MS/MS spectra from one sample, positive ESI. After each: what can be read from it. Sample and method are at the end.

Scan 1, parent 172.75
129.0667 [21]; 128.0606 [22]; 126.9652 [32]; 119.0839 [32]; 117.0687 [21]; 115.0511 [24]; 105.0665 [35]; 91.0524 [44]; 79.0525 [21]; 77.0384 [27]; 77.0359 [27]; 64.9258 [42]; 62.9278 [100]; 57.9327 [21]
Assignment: Unknown. RT = 1926 s

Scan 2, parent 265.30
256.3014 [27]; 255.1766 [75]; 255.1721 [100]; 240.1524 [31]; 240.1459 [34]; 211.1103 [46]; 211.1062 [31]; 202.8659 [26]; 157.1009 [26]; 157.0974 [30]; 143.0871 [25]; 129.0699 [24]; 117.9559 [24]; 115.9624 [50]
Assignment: Not annotated. RT = 1927 s

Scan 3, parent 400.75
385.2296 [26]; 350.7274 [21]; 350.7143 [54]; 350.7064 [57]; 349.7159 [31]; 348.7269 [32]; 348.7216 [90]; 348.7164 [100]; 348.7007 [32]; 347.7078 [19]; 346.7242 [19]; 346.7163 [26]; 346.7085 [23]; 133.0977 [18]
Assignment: Reads as inorganic or metal-containing ion. RT = 1927 s

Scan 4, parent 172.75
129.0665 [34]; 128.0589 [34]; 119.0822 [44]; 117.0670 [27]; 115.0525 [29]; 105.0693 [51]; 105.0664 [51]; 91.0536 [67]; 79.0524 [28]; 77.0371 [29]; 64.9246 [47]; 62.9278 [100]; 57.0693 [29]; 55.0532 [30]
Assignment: No annotation. RT = 1927 s

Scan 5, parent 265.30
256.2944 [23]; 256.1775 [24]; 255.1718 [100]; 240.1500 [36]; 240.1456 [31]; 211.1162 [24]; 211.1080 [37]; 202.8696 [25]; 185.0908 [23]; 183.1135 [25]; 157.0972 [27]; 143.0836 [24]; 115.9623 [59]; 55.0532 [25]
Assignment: Unknown. RT = 1927 s

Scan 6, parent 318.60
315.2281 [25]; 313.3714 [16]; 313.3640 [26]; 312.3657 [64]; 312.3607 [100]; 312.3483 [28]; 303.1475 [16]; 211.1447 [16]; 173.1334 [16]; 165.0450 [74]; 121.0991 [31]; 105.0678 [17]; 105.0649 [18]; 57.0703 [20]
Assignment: Fragments with one fitting formula: 57.0703 C4H9+. RT = 1927 s

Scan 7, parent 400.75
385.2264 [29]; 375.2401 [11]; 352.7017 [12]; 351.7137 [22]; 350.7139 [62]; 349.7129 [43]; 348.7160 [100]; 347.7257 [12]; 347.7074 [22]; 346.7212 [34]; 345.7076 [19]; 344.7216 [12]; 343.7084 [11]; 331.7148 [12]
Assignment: Reads as inorganic or metal-containing ion. RT = 1927 s

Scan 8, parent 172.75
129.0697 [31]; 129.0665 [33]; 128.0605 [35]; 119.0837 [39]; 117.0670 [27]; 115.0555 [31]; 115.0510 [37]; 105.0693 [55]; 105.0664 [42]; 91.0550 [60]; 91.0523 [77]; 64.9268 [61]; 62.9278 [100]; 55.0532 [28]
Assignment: Not annotated. RT = 1928 s

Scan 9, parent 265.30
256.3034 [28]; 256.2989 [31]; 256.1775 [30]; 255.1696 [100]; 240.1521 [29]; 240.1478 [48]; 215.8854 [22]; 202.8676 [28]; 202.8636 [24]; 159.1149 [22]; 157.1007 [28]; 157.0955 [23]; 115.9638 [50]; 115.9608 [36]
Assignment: No confident match or formula. RT = 1928 s

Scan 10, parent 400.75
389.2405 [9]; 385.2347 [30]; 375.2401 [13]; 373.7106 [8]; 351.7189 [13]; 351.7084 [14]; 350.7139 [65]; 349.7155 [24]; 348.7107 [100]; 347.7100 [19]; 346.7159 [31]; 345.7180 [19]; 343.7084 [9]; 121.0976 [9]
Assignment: Reads as inorganic or metal-containing ion. This scan alone may not settle the call. RT = 1928 s

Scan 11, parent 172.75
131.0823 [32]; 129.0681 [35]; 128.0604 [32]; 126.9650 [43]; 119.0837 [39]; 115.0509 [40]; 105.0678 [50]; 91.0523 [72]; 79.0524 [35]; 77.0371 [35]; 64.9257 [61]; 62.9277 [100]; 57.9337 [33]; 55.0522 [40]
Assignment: No confident match or formula. RT = 1928 s

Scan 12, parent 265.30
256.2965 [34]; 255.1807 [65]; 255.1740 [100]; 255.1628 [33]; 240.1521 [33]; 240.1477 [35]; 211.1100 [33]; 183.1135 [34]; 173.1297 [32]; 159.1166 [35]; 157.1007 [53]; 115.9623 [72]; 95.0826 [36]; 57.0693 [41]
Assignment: No annotation. RT = 1929 s

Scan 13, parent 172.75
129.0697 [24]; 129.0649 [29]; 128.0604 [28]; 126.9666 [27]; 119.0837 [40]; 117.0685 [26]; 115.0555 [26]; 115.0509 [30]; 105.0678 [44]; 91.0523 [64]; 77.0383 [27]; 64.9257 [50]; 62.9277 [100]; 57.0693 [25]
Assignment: Unassigned. RT = 1929 s

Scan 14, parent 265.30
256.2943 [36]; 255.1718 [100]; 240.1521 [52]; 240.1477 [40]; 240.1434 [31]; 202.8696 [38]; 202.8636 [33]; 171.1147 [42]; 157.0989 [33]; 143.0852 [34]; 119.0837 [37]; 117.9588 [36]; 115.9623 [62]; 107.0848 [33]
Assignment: Unknown. RT = 1929 s

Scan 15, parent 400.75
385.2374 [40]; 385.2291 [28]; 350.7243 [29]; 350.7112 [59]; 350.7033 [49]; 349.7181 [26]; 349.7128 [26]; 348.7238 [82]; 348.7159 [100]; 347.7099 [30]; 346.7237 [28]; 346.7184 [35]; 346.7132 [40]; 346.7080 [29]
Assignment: Reads as inorganic or metal-containing ion. RT = 1929 s

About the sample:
Organism listed for the study: Water
Sample: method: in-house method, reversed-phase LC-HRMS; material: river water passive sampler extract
Tags: Network
MassIVE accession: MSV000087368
